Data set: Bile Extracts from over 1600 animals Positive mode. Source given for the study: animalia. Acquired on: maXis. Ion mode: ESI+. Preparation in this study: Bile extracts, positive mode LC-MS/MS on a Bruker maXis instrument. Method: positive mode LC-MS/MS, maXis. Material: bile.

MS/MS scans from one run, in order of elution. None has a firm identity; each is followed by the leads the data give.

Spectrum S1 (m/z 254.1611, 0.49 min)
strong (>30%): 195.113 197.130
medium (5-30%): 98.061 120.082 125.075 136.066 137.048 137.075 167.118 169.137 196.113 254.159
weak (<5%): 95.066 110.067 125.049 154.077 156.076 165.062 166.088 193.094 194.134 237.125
[M+H]+ of C11H19N5O2; a weak lead is Verpacamide A, NC(N)=NCCCC1NC(=O)C2CCCN2C1=O or something close to it.
Possible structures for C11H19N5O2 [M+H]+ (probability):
- Verpacamide A, NC(N)=NCCCC1NC(=O)C2CCCN2C1=O 0.51
- something else 0.49
Annotated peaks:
- 98.061: C5H8NO+
- 120.082: C8H10N+
- 167.118: C9H15N2O+ (C2H5N3O lost)
- 195.113: C10H15N2O2+ (CH5N3 lost)
- 197.130: C10H17N2O2+ (CH3N3 lost)
- 254.159: C11H20N5O2+ precursor

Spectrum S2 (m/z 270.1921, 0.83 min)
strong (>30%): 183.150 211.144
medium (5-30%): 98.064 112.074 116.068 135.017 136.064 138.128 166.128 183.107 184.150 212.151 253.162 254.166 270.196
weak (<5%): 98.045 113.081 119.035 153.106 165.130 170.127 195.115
[M+H]+ of C12H23N5O2; a weak lead is cyclo(L-Leu-Arg), CC(C)CC1NC(=O)C(CCCNC(=N)N)NC1=O or something close to it. Likely class: Carboxylic acids and derivatives.
Possible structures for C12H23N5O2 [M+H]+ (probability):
- cyclo(L-Leu-Arg), CC(C)CC1NC(=O)C(CCCNC(=N)N)NC1=O 0.43
- CCC(C)C1NC(=O)C(CCCNC(=N)N)NC1=O (in silico) 0.06
- something else 0.51
Annotated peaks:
- 113.081: C4H9N4+
- 119.035: C5H3N4+
- 138.128: C9H16N+
- 170.127: C8H16N3O+
- 183.150: C10H19N2O+ (C2H5N3O lost)
- 195.115: C10H15N2O2+ (C2H9N3 lost)
- 211.144: C11H19N2O2+ (CH5N3 lost)
- 212.151: C9H18N5O+ (C3H6O lost)
- 270.196: C12H24N5O2+ precursor

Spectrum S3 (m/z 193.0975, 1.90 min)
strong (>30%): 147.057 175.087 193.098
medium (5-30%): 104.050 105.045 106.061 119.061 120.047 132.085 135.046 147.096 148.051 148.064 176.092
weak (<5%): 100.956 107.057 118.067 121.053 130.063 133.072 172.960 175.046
Reads as calcium adduct ion (CaC6H19NO3+).

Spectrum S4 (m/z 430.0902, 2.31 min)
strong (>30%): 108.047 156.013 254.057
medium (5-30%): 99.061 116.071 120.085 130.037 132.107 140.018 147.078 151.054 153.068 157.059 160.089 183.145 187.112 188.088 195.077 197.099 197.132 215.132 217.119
Mass differences fit C6H8O6 to 254.057. Fragments with one fitting formula: 116.071 C5H10NO2+. No formula scored well. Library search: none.

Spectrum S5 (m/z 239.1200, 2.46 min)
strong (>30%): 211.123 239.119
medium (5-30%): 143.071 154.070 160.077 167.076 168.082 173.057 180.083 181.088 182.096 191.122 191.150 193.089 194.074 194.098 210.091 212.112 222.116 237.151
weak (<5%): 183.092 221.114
Tentative composition C15H15N2O+. A better scan would help confirm this.
Possible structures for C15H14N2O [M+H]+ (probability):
- Semaxanib, Cc1cc(C)c(C=C2C(O)=Nc3ccccc32)[nH]1 0.12
- 4,6,7,12-tetrahydro-3H-indolo[2,3-a]quinolizin-2-one, O=C1C=C2c3[nH]c4ccccc4c3CCN2CC1 0.03
- something else 0.85
Annotated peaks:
- 160.077: C10H10NO+ (C5H5N lost)
- 168.082: C12H10N+ (C3H5NO lost)
- 180.083: C13H10N+ (C2H5NO lost)
- 182.096: C13H12N+ (C2H3NO lost)
- 183.092: C12H11N2+ (C3H4O lost)
- 194.098: C14H12N+ (CH3NO lost)
- 210.091: C14H12NO+ (CH3N lost)
- 211.123: C14H15N2+ (CO lost)
- 239.119: C15H15N2O+ precursor

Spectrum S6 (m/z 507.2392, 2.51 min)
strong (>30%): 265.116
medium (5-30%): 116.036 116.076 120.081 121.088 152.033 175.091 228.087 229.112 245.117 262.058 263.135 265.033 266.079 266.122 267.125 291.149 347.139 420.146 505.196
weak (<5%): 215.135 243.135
Tentative composition C22H36N4NaO8+. Another ion of the same compound would help confirm this.
Annotated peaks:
- 120.081: C8H10N+
- 121.088: C5H13O3+
- 215.135: C8H20N2NaO3+
- 228.087: C10H14NO5+
- 266.122: C10H20NO7+
- 291.149: C19H19N2O+

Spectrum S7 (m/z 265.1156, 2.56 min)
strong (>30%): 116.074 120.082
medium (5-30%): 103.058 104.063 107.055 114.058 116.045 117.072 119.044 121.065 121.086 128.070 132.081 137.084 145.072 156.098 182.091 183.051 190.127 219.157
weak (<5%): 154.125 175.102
Tentative composition C13H17N2O4+. Likely class: Carboxylic acids and derivatives.
Annotated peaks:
- 117.072: C9H9+
- 119.044: C3H7N2O3+
- 120.082: C8H10N+
- 121.065: C8H9O+
- 128.070: C6H10NO2+
- 132.081: C9H10N+

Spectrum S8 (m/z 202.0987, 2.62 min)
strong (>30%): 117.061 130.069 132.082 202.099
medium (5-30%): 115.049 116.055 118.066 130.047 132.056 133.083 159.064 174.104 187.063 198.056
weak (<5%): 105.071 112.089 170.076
Tentative composition C11H12N3O+. This spectrum alone may not be enough to confirm it.
Annotated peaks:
- 105.071: C8H9+ (C3H3N3O lost)
- 132.056: C7H6N3+ (C4H6O lost)
- 132.082: C9H10N+ (C2H2N2O lost)
- 174.104: C10H12N3+ (CO lost)
- 202.099: C11H12N3O+ precursor

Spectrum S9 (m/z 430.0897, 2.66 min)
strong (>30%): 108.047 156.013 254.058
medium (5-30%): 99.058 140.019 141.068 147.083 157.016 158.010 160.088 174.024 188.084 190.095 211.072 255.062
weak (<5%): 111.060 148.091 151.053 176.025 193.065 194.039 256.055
[M+H]+ of C16H19N3O9S, probably Cc1cc(N(C2OC(C(=O)O)C(O)C(O)C2O)S(=O)(=O)c2ccc(N)cc2)no1.
Possible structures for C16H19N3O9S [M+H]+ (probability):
- Cc1cc(N(C2OC(C(=O)O)C(O)C(O)C2O)S(=O)(=O)c2ccc(N)cc2)no1 0.71
- Cc1cc(N(C(=O)C2OC(O)C(O)C(O)C2O)S(=O)(=O)c2ccc(N)cc2)no1 0.04
- something else 0.25
Annotated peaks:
- 108.047: C3H10NOS+
- 140.019: C2H6NO6+
- 141.068: C11H9+
- 147.083: C7H15OS+
- 158.010: C5H4NO5+
- 211.072: C9H11N2O4+
- 254.058: C10H12N3O3S+

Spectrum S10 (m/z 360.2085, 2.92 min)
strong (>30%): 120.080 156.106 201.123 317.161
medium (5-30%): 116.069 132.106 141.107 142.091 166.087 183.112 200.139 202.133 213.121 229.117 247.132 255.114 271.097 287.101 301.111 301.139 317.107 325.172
C16H30N3O6+; most likely C16H29N3O6 as [M+H]+. No structure assigned. A better scan would help confirm this.
Possible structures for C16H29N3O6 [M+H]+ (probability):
- Asp-Ile-Ile, CCC(C)C(NC(=O)C(NC(=O)C(N)CC(=O)O)C(C)CC)C(=O)O 0.08
- Asp-Leu-Ile, CCC(C)C(NC(=O)C(CC(C)C)NC(=O)C(N)CC(=O)O)C(=O)O 0.05
- Asp-Leu-Leu, CC(C)CC(NC(=O)C(CC(C)C)NC(=O)C(N)CC(=O)O)C(=O)O 0.05
- Asp-Ile-Leu, CCC(C)C(NC(=O)C(N)CC(=O)O)C(=O)NC(CC(C)C)C(=O)O 0.05
- something else 0.77
Annotated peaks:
- 116.069: C5H10NO2+
- 120.080: C8H10N+
- 166.087: C9H12NO2+
- 183.112: C9H15N2O2+
- 200.139: C9H18N3O2+
- 201.123: C9H17N2O3+
- 213.121: C10H17N2O3+
- 229.117: C10H17N2O4+
- 301.139: C13H21N2O6+ (C3H9N lost)

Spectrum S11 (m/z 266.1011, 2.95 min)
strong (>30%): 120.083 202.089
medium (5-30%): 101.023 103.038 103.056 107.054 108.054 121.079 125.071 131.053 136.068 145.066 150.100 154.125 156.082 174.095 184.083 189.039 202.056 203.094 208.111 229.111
Tentative composition C13H16NO5+. A better scan would help confirm this. Some main peaks are unassigned, so the spectrum may be mixed.

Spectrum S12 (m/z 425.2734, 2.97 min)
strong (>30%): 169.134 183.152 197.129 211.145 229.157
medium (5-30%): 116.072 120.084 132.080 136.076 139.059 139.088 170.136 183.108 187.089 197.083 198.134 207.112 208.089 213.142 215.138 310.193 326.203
C21H37N4O5+; most likely C21H36N4O5 as [M+H]+. No structure assigned. A better scan would help confirm this.
Possible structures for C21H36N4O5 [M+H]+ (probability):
- CCC(C)C(N)C(=O)N1CCCC1C(=O)N1CCCC1C(=O)NC(C(=O)O)C(C)C (in silico) 0.09
- CC(C)CC(N)C(=O)N1CCCC1C(=O)N1CCCC1C(=O)NC(C(=O)O)C(C)C (in silico) 0.06
- something else 0.85
Annotated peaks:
- 116.072: C5H10NO2+
- 132.080: C9H10N+
- 136.076: C8H10NO+
- 139.059: C4H11O5+
- 139.088: C7H11N2O+
- 169.134: C9H17N2O+
- 183.108: C4H15N4O4+
- 197.129: C10H17N2O2+
- 207.112: C11H15N2O2+
- 211.145: C11H19N2O2+
- 215.138: C10H19N2O3+
- 310.193: C19H24N3O+

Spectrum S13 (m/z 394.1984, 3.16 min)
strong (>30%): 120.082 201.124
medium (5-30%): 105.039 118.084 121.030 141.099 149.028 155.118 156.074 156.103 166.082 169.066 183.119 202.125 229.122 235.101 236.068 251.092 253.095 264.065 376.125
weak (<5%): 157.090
C19H28N3O6+; most likely C19H27N3O6 as [M+H]+. No structure assigned. Likely class: Polypeptides. A better scan would help confirm this.
Possible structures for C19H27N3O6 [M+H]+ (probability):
- Asp-Phe-Ile, CCC(C)C(NC(=O)C(Cc1ccccc1)NC(=O)C(N)CC(=O)O)C(=O)O 0.07
- Asp-Phe-Leu, CC(C)CC(NC(=O)C(Cc1ccccc1)NC(=O)C(N)CC(=O)O)C(=O)O 0.05
- something else 0.88
Annotated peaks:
- 120.082: C8H10N+
- 121.030: C7H5O2+
- 155.118: C8H15N2O+
- 156.103: C8H14NO2+
- 166.082: C4H12N3O4+
- 169.066: C12H9O+
- 183.119: C14H15+
- 201.124: C9H17N2O3+
- 229.122: C15H17O2+
- 236.068: C10H10N3O4+
- 251.092: C13H15O5+
- 264.065: C11H10N3O5+

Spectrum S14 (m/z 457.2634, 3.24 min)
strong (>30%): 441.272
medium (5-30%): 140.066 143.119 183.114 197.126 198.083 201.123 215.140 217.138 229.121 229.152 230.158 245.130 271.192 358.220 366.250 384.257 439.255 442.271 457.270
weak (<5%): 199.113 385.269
Tentative composition C21H37N4O7+. A better scan would help confirm this.

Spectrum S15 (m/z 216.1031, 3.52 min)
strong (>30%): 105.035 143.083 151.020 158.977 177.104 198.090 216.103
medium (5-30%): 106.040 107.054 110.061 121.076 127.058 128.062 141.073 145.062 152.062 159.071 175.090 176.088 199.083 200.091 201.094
Tentative composition C13H14NO2+. A better scan would help confirm this.

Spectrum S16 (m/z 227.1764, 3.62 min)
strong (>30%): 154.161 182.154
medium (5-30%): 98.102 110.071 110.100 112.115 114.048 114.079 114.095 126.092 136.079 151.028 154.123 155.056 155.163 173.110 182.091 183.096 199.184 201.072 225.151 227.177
Mass differences fit CO to 199.184. Fragments with one fitting formula: 154.161 C10H20N+. Tentative formulas, best first: C12H23N2O2+, score 0.10. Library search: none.

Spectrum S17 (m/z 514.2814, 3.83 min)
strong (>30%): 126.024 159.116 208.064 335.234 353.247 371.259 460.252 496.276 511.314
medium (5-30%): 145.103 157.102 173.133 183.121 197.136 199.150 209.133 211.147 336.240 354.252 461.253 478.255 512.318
C26H44NO7S+; most likely C26H43NO7S as [M+H]+. No structure assigned. Likely class: Steroids and steroid derivatives.
Possible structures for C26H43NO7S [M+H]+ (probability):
- 7-oxo-taurodeoxycholate, CC(CCC(=O)NCCS(=O)(=O)O)C1CCC2C3C(=O)CC4CC(O)CCC4(C)C3CC(O)C12C 0.11
- CC(CCC(=O)NCCS(=O)(=O)O)C1CCC2C3C(=O)C(O)C4CC(O)CCC4(C)C3CCC12C (in silico) 0.06
- something else 0.83
Annotated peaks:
- 145.103: C11H13+
- 157.102: C12H13+
- 159.116: C12H15+
- 173.133: C13H17+
- 183.121: C11H19S+
- 197.136: C12H21S+
- 208.064: C7H14NO4S+
- 209.133: C16H17+
- 211.147: C16H19+
- 335.234: C24H31O+
- 353.247: C24H33O2+
- 460.252: C26H38NO4S+ (3 H2O lost)
- 461.253: C23H41O7S+ (C3H3N lost)
- 496.276: C26H42NO6S+ (H2O lost)

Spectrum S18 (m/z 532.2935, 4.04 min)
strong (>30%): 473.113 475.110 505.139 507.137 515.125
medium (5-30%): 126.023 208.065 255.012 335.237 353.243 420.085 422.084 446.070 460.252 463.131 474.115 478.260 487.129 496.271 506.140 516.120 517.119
The ion is C26H46NO8S+. A better scan would help confirm this. Some main peaks are unassigned, so the spectrum may be mixed.

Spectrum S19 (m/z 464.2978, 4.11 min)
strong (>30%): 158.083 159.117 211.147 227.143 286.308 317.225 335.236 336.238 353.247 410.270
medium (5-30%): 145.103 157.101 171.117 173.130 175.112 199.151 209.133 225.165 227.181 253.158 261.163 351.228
C26H42NO6+; most likely C26H41NO6 as [M+H]+. No structure assigned. Likely class: Steroids and steroid derivatives.
Annotated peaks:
- 157.101: C12H13+
- 158.083: C7H12NO3+
- 159.117: C12H15+
- 171.117: C13H15+
- 175.112: C12H15O+
- 209.133: C16H17+
- 211.147: C16H19+
- 225.165: C17H21+
- 227.143: C16H19O+
- 227.181: C17H23+
- 253.158: C18H21O+
- 317.225: C24H29+
- 335.236: C24H31O+
- 353.247: C24H33O2+
- 410.270: C26H36NO3+ (3 H2O lost)

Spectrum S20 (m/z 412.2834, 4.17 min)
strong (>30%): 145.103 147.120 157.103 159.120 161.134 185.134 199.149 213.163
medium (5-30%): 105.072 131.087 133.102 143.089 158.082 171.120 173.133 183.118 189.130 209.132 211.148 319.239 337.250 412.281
C26H38NO3+; most likely C26H41NO5 as [M+H-2H2O]+. No structure assigned. Likely class: Steroids and steroid derivatives.
Annotated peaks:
- 131.087: C10H11+
- 133.102: C10H13+
- 145.103: C11H13+
- 157.103: C12H13+
- 158.082: C7H12NO3+
- 161.134: C12H17+
- 173.133: C13H17+
- 183.118: C14H15+
- 185.134: C14H17+
- 199.149: C15H19+
- 209.132: C16H17+
- 211.148: C16H19+
- 213.163: C16H21+
- 319.239: C24H31+ (C2H7NO3 lost)
- 337.250: C24H33O+ (C2H5NO2 lost)
- 412.281: C26H38NO3+ precursor

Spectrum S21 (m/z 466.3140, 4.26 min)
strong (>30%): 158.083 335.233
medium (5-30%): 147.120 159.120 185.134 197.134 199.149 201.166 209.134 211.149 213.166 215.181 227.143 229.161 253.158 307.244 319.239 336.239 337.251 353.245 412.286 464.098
The ion is C26H44NO6+. Likely class: Steroids and steroid derivatives.
Annotated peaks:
- 185.134: C14H17+
- 197.134: C15H17+
- 199.149: C15H19+
- 201.166: C15H21+
- 209.134: C16H17+
- 211.149: C16H19+
- 213.166: C16H21+
- 215.181: C16H23+
- 227.143: C16H19O+
- 229.161: C16H21O+
- 253.158: C18H21O+
- 307.244: C23H31+
- 319.239: C24H31+
- 335.233: C24H31O+
- 337.251: C24H33O+
- 353.245: C24H33O2+
- 412.286: C26H38NO3+ (3 H2O lost)

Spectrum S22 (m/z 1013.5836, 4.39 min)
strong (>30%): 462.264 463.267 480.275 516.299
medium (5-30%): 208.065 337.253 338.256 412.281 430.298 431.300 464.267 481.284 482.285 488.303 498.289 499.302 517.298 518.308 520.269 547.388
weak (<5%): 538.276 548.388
Tentative composition C52H89N2O13S2+. Another ion of the same compound would help confirm this.
Annotated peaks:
- 208.065: C7H14NO4S+
